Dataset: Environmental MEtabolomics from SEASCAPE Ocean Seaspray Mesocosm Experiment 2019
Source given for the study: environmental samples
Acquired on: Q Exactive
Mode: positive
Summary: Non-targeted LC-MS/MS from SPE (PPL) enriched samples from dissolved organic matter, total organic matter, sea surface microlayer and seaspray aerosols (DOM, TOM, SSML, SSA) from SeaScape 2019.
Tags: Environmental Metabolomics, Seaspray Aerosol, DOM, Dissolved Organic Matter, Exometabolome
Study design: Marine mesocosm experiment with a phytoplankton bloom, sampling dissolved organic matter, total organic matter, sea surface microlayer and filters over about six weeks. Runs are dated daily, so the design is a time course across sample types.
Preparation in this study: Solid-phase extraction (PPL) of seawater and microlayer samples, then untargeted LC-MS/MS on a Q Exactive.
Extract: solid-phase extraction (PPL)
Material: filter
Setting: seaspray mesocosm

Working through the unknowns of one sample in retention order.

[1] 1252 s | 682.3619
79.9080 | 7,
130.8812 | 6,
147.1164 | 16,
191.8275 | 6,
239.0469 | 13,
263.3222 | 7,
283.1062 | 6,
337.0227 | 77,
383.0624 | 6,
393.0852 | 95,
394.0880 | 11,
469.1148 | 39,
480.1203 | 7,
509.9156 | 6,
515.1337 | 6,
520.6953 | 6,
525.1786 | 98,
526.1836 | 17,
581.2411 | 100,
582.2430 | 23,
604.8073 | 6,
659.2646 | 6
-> Fragments with one fitting formula: 147.1164 C11H15+.

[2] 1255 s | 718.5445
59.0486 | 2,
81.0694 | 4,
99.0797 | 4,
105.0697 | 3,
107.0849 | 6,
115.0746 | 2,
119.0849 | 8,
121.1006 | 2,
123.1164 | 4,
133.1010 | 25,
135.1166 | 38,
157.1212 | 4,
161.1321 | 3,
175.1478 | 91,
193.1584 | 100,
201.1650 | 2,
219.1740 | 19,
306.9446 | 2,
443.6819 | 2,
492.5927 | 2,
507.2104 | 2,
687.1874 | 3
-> Formula candidates: C39H76NO10+ 0.50. If C39H76NO10+: peaks explained: 219.1740 C15H23O+, 193.1584 C13H21O+, 175.1478 C13H19+, 157.1212 C9H17O2+, 135.1166 C10H15+, 133.1010 C10H13+, 123.1164 C9H15+, 119.0849 C9H11+, 107.0849 C8H11+, 99.0797 C6H11O+, 81.0694 C6H9+.

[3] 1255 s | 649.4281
97.0256 | 15 <C3H6NaO2+>,
138.0647 | 5,
139.0361 | 8 <C5H8NaO3+>,
139.0727 | 100 <C6H12NaO2+>,
141.0882 | 7 <C6H14NaO2+>,
155.0675 | 53 <C6H12NaO3+>,
172.0697 | 5,
197.0787 | 10 <C8H14NaO4+>,
197.1144 | 41 <C9H18NaO3+>,
213.1093 | 77 <C9H18NaO4+>,
214.1174 | 7,
230.1139 | 6,
255.1555 | 17 <C12H24NaO4+>,
271.1509 | 28 <C12H24NaO5+>,
272.1591 | 6,
313.1974 | 51 <C15H30NaO5+>,
329.1930 | 97 <C15H30NaO6+>,
331.2103 | 4 <C17H31O6+>,
371.2032 | 9 <C17H32NaO7+>,
371.2397 | 37 <C18H36NaO6+>,
430.2549 | 6,
649.4197 | 8 <precursor>
-> Ion formula probably C35H62NaO9+.

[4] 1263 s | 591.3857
54.9185 | 1,
57.9880 | 1,
64.8950 | 1,
88.1090 | 1,
105.0689 | 1,
111.9966 | 1,
155.0680 | 1,
190.2275 | 1,
226.1689 | 1,
304.3420 | 1,
329.1904 | 4,
331.2089 | 87 <C15H32NaO6+>,
396.2925 | 1,
506.5058 | 1,
535.3232 | 20 <C28H48NaO8+ (loss of C4H8)>,
591.3856 | 100 <precursor>
-> Ion C32H56NaO8+, likely [M+Na]+ of C32H56O8; structure open.

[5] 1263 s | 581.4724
57.0698 | 9 <C4H9+>,
68.0806 | 8,
73.0646 | 21 <C4H9O+>,
86.0597 | 9 <C4H8NO+>,
87.0438 | 6 <C4H7O2+>,
89.0594 | 100,
101.0957 | 12 <C6H13O+>,
104.9227 | 6,
107.0698 | 31 <C4H11O3+>,
130.0501 | 11 <C5H8NO3+>,
131.0702 | 8 <C6H11O3+>,
131.1066 | 8 <C7H15O2+>,
145.1223 | 41 <C8H17O2+>,
148.0966 | 6 <C6H14NO3+>,
156.0650 | 15 <C7H10NO3+>,
163.1328 | 38 <C8H19O3+>,
168.1433 | 6,
218.1019 | 93 <C9H16NO5+>,
278.0685 | 8,
313.6786 | 6,
371.2042 | 26,
373.2153 | 6
-> Ion formula probably C30H65N2O8+. Another ion of the same compound would help confirm this.

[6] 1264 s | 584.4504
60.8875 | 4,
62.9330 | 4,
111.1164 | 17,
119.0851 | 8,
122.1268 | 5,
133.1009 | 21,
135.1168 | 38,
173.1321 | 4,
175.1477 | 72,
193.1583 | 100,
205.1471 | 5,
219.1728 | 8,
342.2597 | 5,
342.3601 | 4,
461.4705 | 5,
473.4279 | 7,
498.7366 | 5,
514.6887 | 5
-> Fragments with one fitting formula: 135.1168 C10H15+, 133.1009 C10H13+, 119.0851 C9H11+, 111.1164 C8H15+.

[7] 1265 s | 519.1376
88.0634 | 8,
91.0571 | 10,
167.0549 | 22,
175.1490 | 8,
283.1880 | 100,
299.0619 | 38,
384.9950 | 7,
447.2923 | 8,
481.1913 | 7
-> Likely siloxane background ion. This scan alone may not settle the call.

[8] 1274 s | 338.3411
69.0696 | 54 <C5H9+>,
71.0852 | 33 <C5H11+>,
81.0695 | 53 <C6H9+>,
83.0852 | 82 <C6H11+>,
85.1010 | 32 <C6H13+>,
95.0851 | 61 <C7H11+>,
97.0645 | 29 <C6H9O+>,
97.1009 | 100 <C7H13+>,
100.0753 | 45 <C5H10NO+>,
109.1008 | 59 <C8H13+>,
111.0802 | 39 <C7H11O+>,
111.1165 | 63 <C8H15+>,
114.0911 | 68 <C6H12NO+>,
121.1008 | 48 <C9H13+>,
123.1166 | 30 <C9H15+>,
128.1068 | 47 <C7H14NO+>,
135.1166 | 72 <C10H15+>,
149.1321 | 61 <C11H17+>,
163.1477 | 30 <C12H19+>,
303.3043 | 65 <C22H39+ (loss of H2O + NH3)>,
321.3153 | 41 <C22H41O+ (loss of NH3)>,
338.3417 | 65 <precursor>
-> Ion C22H44NO+, likely [M+H]+ of C22H43NO; structure open. Likely class: Fatty Acyls.

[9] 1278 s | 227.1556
57.0695 | 2,
77.0149 | 7 <C3H6Cl+>,
83.0852 | 4 <C6H11+>,
93.0693 | 3,
95.0852 | 18 <C7H11+>,
100.1117 | 30,
107.0853 | 8 <C8H11+>,
109.1008 | 4 <C8H13+>,
121.1009 | 8 <C9H13+>,
123.1159 | 3,
129.0462 | 15 <C7H10Cl+ (loss of C7H14)>,
135.1166 | 100 <C10H15+ (loss of C4H9Cl)>,
149.1322 | 10 <C11H17+ (loss of C3H7Cl)>,
151.1472 | 6 <C11H19+ (loss of C3H5Cl)>,
157.0769 | 3,
157.1004 | 2,
171.0931 | 33 <C10H16Cl+ (loss of C4H8)>,
171.1156 | 3,
185.1078 | 3,
185.1311 | 2,
191.1789 | 17 <C14H23+ (loss of HCl)>,
209.1645 | 12
-> Ion formula probably C14H24Cl+.

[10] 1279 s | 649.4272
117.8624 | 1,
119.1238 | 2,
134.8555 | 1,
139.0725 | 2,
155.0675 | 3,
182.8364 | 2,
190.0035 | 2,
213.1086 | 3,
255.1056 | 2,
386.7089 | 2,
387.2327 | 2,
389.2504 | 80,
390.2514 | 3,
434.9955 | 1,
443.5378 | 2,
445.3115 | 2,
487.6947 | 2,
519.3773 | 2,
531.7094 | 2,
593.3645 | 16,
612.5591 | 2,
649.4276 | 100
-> Losses from the precursor: C4H8 to 593.3645.

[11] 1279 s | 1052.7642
73.0284 | 4 <C3H5O2+>,
85.1010 | 16 <C6H13+>,
87.0437 | 25 <C4H7O2+>,
89.0595 | 100 <C4H9O2+>,
107.0699 | 5 <C4H11O3+>,
117.0909 | 8 <C6H13O2+>,
133.0858 | 49 <C6H13O3+>,
137.0476 | 4,
177.1109 | 6 <C8H17O4+>,
193.0191 | 5,
248.9569 | 5,
407.9812 | 4,
422.4586 | 4,
717.9797 | 4,
884.6264 | 5,
919.7847 | 5,
921.4634 | 4
-> Tentatively CCCCCCCCCCCCCCCCOCCOCCOCCOCCOCCOCCOCCOCCOCCOCCOCCOCCOCCOCCOCCOCCOCCOCCO or a related isomer (C52H106O19, [M+NH4]+). Likely class: Organooxygen compounds.
Structure candidates for C52H106O19 [M+NH4]+, most likely first: CCCCCCCCCCCCCCCCOCCOCCOCCOCCOCCOCCOCCOCCOCCOCCOCCOCCOCCOCCOCCOCCOCCOCCO (0.65) | something else (0.35)

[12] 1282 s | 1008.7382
71.9105 | 4,
85.0811 | 4,
85.1010 | 17 <C6H13+>,
87.0438 | 23 <C4H7O2+>,
89.0594 | 100 <C4H9O2+>,
97.1005 | 7 <C7H13+>,
117.0907 | 11 <C6H13O2+>,
133.0857 | 42 <C6H13O3+>,
177.1118 | 4 <C8H17O4+>,
243.8245 | 4,
289.8257 | 4,
312.1710 | 4,
420.8425 | 4,
432.4795 | 4,
438.0388 | 4,
606.1553 | 4,
713.0792 | 4,
893.3992 | 4,
902.1782 | 4
-> Tentatively CCCCCCCCCCCCCCCCOCCOCCOCCOCCOCCOCCOCCOCCOCCOCCOCCOCCOCCOCCOCCOCCOCCO or a related isomer (C50H102O18, [M+NH4]+).
Structure candidates for C50H102O18 [M+NH4]+, most likely first: CCCCCCCCCCCCCCCCOCCOCCOCCOCCOCCOCCOCCOCCOCCOCCOCCOCCOCCOCCOCCOCCOCCO (0.53) | something else (0.47)

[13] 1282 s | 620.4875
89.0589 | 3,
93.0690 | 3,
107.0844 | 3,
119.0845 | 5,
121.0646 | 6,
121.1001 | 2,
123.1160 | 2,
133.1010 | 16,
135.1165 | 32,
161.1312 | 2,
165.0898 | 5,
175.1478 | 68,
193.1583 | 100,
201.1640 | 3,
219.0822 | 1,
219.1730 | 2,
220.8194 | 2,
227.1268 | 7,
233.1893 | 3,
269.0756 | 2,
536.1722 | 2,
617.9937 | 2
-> Formula candidates: C37H66NO6+ 0.82. If C37H66NO6+: main product ions: 227.1268 C12H19O4+, 193.1583 C13H21O+, 175.1478 C13H19+, 165.0898 C10H13O2+, 135.1165 C10H15+, 133.1010 C10H13+, 121.0646 C8H9O+, 119.0845 C9H11+.

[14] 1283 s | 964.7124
84.0454 | 6,
85.1005 | 11 <C6H13+>,
87.0438 | 21 <C4H7O2+>,
89.0594 | 100 <C4H9O2+>,
117.0906 | 16 <C6H13O2+>,
133.0858 | 46 <C6H13O3+>,
146.8247 | 8,
177.1120 | 6 <C8H17O4+>,
211.7972 | 7,
272.9073 | 7,
277.8040 | 7,
278.8493 | 7,
318.7654 | 7,
362.3972 | 7,
373.6635 | 10,
435.7945 | 8,
480.4689 | 7,
728.1105 | 7,
794.0052 | 8,
803.0112 | 7
-> Ion C48H102NO17+, likely [M+NH4]+ of C48H98O17; structure open. This scan alone may not settle the call.
Structure candidates for C48H98O17 [M+NH4]+, most likely first: CCCCCCCCCCCCCCCCOCCOCCOCCOCCOCCOCCOCCOCCOCCOCCOCCOCCOCCOCCOCCOCCO (0.30) | something else (0.70)

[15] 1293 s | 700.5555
57.0697 | 12 <C4H9+>,
69.0696 | 4 <C5H9+>,
71.0853 | 23 <C5H11+>,
73.0643 | 6 <C4H9O+>,
83.0851 | 5 <C6H11+>,
85.1009 | 21 <C6H13+>,
87.0438 | 10 <C4H7O2+>,
89.0594 | 100 <C4H9O2+>,
90.0626 | 5,
97.1006 | 6 <C7H13+>,
107.0699 | 7 <C4H11O3+>,
115.0126 | 2,
117.0904 | 5 <C6H13O2+>,
130.0854 | 3,
131.0698 | 2,
133.0858 | 47 <C6H13O3+>,
140.9601 | 2,
177.1117 | 6 <C8H17O4+>,
205.1224 | 7 <C13H17O2+>,
324.3860 | 2,
390.4527 | 2,
616.7347 | 2
-> Tentatively CCCCCCCCCCCCCCCCOCCOCCOCCOCCOCCOCCOCCOCCOCCOCCO or a related isomer (C36H74O11, [M+NH4]+). Likely class: Organooxygen compounds.
Structure candidates for C36H74O11 [M+NH4]+, most likely first: CCCCCCCCCCCCCCCCOCCOCCOCCOCCOCCOCCOCCOCCOCCOCCO (0.50) | something else (0.50)
